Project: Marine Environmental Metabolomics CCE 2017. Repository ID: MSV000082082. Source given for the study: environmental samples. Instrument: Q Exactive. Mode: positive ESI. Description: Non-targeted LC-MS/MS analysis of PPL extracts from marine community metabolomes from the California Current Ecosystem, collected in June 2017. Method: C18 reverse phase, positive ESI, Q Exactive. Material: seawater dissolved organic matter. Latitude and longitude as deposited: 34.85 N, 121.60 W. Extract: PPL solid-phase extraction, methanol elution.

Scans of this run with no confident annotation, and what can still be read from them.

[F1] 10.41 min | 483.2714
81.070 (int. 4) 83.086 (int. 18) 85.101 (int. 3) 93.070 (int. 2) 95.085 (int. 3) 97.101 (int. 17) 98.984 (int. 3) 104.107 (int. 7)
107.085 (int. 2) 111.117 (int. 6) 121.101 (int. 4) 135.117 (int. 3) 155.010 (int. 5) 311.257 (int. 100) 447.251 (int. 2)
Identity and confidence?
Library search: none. Formula: undetermined. Low-mass fragments fit 104.107 C5H14NO+, 97.101 C7H13+, 83.086 C6H11+.

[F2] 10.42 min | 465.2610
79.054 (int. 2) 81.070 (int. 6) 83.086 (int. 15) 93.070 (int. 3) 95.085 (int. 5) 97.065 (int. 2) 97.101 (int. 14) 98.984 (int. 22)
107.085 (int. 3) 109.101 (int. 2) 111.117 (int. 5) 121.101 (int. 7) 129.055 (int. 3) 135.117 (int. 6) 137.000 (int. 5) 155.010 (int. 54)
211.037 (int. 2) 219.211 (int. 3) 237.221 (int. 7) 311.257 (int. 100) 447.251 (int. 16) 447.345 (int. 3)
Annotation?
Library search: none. Formula: undetermined. Low-mass fragments fit 121.101 C9H13+, 97.101 C7H13+, 83.086 C6H11+.

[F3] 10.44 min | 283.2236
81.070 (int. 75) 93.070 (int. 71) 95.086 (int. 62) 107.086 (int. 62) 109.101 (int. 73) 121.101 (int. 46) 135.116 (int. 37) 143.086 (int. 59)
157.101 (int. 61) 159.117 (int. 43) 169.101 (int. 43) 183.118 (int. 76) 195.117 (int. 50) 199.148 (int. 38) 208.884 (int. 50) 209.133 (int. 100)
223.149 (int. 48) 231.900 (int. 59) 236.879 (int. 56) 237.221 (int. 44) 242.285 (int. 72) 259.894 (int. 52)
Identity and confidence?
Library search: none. Formula: undetermined. Low-mass fragments fit 81.070 C6H9+.
